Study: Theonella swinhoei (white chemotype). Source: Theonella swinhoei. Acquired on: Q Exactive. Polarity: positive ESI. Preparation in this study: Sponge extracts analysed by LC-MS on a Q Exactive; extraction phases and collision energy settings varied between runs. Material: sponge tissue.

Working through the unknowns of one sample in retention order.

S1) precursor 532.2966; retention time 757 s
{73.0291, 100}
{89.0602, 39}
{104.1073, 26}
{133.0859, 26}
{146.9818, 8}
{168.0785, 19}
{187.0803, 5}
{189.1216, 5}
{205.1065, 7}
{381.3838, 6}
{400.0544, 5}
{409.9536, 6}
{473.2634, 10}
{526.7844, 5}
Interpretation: Low-mass fragments fit 133.0859 C6H13O3+, 104.1073 C5H14NO+, 89.0602 C4H9O2+, 73.0291 C3H5O2+. Often a marker: 133.0859 (polyethylene glycol unit), 104.1073 (choline), 89.0602 (polyethylene glycol unit); isomers are possible.

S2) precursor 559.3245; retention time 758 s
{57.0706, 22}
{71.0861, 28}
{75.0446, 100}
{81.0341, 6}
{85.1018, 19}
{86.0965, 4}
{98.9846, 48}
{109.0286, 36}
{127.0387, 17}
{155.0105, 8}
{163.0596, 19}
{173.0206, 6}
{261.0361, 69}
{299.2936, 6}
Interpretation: Low-mass fragments fit 109.0286 C6H5O2+, 85.1018 C6H13+, 81.0341 C5H5O+, 75.0446 C3H7O2+, 71.0861 C5H11+, 57.0706 C4H9+.

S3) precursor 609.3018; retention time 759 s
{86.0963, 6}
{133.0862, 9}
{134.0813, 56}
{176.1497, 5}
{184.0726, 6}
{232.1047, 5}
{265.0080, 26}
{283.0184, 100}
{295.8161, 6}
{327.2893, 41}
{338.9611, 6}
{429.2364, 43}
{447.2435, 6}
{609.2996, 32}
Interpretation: Low-mass fragments fit 134.0813 C5H12NO3+, 133.0862 C6H13O3+, 86.0963 C5H12N+.

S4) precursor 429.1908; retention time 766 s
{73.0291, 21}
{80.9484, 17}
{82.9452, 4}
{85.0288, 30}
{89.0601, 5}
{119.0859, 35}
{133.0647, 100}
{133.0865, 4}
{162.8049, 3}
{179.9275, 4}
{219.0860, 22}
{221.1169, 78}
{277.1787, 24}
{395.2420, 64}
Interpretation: Low-mass fragments fit 119.0859 C9H11+, 89.0601 C4H9O2+, 85.0288 C4H5O2+, 73.0291 C3H5O2+.

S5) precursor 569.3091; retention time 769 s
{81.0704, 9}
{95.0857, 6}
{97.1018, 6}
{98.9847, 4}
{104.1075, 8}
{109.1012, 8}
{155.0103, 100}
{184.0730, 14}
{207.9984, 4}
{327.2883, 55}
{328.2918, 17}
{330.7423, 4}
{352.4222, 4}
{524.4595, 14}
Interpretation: Low-mass fragments fit 109.1012 C8H13+, 104.1075 C5H14NO+, 97.1018 C7H13+, 95.0857 C7H11+, 81.0704 C6H9+.

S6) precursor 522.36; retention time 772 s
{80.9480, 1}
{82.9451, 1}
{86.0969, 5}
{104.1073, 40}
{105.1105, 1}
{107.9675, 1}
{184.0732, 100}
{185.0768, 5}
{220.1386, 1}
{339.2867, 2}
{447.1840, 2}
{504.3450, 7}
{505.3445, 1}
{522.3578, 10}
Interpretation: Low-mass fragments fit 104.1073 C5H14NO+, 86.0969 C5H12N+. Often a marker: 104.1073 (choline); isomers are possible.

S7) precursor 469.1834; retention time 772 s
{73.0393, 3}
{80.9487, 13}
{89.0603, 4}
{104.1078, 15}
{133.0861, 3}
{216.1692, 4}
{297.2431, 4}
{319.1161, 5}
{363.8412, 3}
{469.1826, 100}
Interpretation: Low-mass fragments fit 133.0861 C6H13O3+, 104.1078 C5H14NO+, 89.0603 C4H9O2+, 73.0393 C2H5N2O+. Often a marker: 133.0861 (polyethylene glycol unit), 104.1078 (choline), 89.0603 (polyethylene glycol unit); isomers are possible.

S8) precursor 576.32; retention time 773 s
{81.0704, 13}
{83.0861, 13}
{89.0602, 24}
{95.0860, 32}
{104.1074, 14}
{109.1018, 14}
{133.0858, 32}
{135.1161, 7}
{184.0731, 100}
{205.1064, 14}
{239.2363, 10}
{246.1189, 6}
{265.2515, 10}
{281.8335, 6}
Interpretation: Low-mass fragments fit 109.1018 C8H13+, 104.1074 C5H14NO+, 95.0860 C7H11+, 89.0602 C4H9O2+, 83.0861 C6H11+, 81.0704 C6H9+. Often a marker: 89.0602 (polyethylene glycol unit); isomers are possible.

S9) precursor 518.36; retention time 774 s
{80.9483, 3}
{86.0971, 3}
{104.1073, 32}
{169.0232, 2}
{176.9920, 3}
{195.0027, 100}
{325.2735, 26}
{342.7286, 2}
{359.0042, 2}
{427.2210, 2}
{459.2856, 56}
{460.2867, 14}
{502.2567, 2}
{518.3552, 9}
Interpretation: Low-mass fragments fit 104.1073 C5H14NO+. Often a marker: 104.1073 (choline); isomers are possible.

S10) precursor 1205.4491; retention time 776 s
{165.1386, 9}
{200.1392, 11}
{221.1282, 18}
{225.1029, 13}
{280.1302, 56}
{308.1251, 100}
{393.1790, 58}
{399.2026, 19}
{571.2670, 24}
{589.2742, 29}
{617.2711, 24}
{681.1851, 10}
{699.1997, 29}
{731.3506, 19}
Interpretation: Low-mass fragments fit 165.1386 C10H17N2+.

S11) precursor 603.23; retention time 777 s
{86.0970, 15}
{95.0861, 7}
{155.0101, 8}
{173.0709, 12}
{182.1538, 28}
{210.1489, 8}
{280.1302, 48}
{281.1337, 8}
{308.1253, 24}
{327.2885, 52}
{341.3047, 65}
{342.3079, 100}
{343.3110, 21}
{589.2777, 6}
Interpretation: Low-mass fragments fit 95.0861 C7H11+, 86.0970 C5H12N+.

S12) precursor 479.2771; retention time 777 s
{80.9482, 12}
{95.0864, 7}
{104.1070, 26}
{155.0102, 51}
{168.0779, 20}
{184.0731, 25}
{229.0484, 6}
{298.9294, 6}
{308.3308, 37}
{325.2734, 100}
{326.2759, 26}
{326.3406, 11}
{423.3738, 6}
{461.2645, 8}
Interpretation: Low-mass fragments fit 104.1070 C5H14NO+. Often a marker: 104.1070 (choline); isomers are possible.

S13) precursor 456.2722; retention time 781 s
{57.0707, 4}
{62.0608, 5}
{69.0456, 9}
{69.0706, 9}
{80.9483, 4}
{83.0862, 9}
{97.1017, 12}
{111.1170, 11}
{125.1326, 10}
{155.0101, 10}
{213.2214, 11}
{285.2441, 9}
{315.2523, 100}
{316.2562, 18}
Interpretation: Low-mass fragments fit 125.1326 C9H17+, 111.1170 C8H15+, 97.1017 C7H13+, 83.0862 C6H11+, 69.0706 C5H9+, 62.0608 C2H8NO+.

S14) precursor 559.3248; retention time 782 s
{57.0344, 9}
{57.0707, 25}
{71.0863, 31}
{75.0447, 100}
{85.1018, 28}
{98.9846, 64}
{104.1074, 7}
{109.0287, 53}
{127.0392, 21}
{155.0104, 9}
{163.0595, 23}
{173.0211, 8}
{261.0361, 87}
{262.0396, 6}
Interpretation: Low-mass fragments fit 127.0392 C6H7O3+, 109.0287 C6H5O2+, 104.1074 C5H14NO+, 85.1018 C6H13+, 75.0447 C3H7O2+, 71.0863 C5H11+.

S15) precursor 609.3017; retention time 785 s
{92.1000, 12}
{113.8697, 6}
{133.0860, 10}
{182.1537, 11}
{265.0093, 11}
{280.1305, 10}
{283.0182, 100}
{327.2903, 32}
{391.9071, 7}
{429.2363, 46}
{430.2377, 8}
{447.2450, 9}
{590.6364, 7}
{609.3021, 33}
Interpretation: Low-mass fragments fit 133.0860 C6H13O3+.

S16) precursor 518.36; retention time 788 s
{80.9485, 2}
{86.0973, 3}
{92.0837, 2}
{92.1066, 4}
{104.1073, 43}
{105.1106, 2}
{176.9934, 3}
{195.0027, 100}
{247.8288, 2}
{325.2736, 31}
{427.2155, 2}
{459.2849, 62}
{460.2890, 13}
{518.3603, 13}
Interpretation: Low-mass fragments fit 104.1073 C5H14NO+. Often a marker: 104.1073 (choline); isomers are possible.

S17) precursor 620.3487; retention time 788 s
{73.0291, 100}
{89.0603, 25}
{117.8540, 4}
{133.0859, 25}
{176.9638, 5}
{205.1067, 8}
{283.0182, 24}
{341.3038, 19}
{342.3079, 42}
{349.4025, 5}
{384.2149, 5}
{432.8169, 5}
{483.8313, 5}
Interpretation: Low-mass fragments fit 133.0859 C6H13O3+, 89.0603 C4H9O2+, 73.0291 C3H5O2+. Often a marker: 133.0859 (polyethylene glycol unit), 89.0603 (polyethylene glycol unit); isomers are possible.

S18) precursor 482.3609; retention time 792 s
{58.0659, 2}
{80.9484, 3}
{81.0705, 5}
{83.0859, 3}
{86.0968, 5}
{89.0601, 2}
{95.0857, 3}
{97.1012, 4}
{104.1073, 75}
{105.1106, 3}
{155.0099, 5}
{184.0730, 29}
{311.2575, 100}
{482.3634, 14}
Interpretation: Low-mass fragments fit 104.1073 C5H14NO+, 81.0705 C6H9+. Often a marker: 104.1073 (choline); isomers are possible.

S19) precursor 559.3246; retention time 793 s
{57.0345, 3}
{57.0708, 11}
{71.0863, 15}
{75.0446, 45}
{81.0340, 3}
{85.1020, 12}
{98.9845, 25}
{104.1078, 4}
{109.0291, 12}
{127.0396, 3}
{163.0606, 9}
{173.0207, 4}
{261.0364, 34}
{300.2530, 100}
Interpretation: Low-mass fragments fit 163.0606 C6H11O5+, 109.0291 C6H5O2+, 75.0446 C3H7O2+.

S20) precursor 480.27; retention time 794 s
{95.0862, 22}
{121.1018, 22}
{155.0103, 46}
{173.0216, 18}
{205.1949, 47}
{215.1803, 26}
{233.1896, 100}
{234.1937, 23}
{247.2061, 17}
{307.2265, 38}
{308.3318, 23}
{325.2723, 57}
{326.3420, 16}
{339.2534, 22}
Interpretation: Low-mass fragments fit 121.1018 C9H13+, 95.0862 C7H11+.

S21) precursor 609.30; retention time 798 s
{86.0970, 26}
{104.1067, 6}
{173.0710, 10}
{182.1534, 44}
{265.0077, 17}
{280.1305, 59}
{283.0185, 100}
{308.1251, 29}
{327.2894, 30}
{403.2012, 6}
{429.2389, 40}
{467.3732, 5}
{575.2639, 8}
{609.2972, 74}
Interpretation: Low-mass fragments fit 104.1067 C5H14NO+, 86.0970 C5H12N+. Often a marker: 86.0970 (leucine or isoleucine immonium); isomers are possible.

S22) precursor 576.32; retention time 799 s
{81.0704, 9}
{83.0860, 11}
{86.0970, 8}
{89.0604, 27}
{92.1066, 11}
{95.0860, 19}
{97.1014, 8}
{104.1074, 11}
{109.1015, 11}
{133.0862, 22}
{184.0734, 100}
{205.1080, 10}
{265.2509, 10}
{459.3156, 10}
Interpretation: Low-mass fragments fit 133.0862 C6H13O3+, 109.1015 C8H13+, 104.1074 C5H14NO+, 97.1014 C7H13+, 95.0860 C7H11+, 89.0604 C4H9O2+, 86.0970 C5H12N+, 83.0860 C6H11+, 81.0704 C6H9+. Often a marker: 133.0862 (polyethylene glycol unit), 89.0604 (polyethylene glycol unit); isomers are possible.

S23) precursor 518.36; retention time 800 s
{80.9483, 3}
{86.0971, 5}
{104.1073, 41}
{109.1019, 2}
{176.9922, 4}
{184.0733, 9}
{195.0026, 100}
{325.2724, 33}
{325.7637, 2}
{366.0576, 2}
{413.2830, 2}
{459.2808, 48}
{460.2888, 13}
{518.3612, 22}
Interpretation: Low-mass fragments fit 104.1073 C5H14NO+, 86.0971 C5H12N+. Often a marker: 104.1073 (choline); isomers are possible.

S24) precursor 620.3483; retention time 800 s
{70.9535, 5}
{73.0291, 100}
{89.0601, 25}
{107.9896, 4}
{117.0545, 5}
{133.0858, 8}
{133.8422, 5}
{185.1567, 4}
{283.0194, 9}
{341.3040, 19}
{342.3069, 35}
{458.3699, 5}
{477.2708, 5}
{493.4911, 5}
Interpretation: Low-mass fragments fit 89.0601 C4H9O2+, 73.0291 C3H5O2+. Often a marker: 89.0601 (polyethylene glycol unit); isomers are possible.

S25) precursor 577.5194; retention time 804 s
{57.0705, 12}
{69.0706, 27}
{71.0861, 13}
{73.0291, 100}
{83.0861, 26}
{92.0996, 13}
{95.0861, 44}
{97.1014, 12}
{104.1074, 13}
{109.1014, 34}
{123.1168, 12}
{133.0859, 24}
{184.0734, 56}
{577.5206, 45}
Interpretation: Low-mass fragments fit 133.0859 C6H13O3+, 123.1168 C9H15+, 109.1014 C8H13+, 104.1074 C5H14NO+, 97.1014 C7H13+, 95.0861 C7H11+, 83.0861 C6H11+, 73.0291 C3H5O2+, 71.0861 C5H11+, 69.0706 C5H9+, 57.0705 C4H9+. Often a marker: 133.0859 (polyethylene glycol unit); isomers are possible.

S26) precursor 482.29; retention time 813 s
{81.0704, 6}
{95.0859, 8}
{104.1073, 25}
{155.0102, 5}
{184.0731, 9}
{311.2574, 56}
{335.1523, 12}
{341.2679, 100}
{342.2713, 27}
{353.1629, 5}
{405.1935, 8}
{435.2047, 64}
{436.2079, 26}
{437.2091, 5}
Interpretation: Low-mass fragments fit 104.1073 C5H14NO+, 95.0859 C7H11+, 81.0704 C6H9+. Often a marker: 104.1073 (choline); isomers are possible.

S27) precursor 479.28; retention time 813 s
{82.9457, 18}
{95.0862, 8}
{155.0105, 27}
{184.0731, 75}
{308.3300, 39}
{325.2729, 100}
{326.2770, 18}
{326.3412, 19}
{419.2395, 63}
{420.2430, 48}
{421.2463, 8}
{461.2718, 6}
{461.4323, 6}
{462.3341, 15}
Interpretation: Low-mass fragments fit 95.0862 C7H11+.

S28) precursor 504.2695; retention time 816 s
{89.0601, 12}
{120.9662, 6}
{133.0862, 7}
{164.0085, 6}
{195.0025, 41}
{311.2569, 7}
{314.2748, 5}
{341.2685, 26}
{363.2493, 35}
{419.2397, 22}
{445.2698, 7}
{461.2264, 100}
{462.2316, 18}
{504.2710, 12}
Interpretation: Low-mass fragments fit 133.0862 C6H13O3+, 89.0601 C4H9O2+.

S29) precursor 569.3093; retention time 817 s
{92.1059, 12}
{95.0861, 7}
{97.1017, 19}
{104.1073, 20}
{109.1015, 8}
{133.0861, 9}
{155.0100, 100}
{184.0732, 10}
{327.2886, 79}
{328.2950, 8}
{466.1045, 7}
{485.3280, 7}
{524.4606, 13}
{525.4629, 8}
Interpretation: Low-mass fragments fit 133.0861 C6H13O3+, 109.1015 C8H13+, 104.1073 C5H14NO+, 97.1017 C7H13+, 95.0861 C7H11+. Often a marker: 104.1073 (choline); isomers are possible.
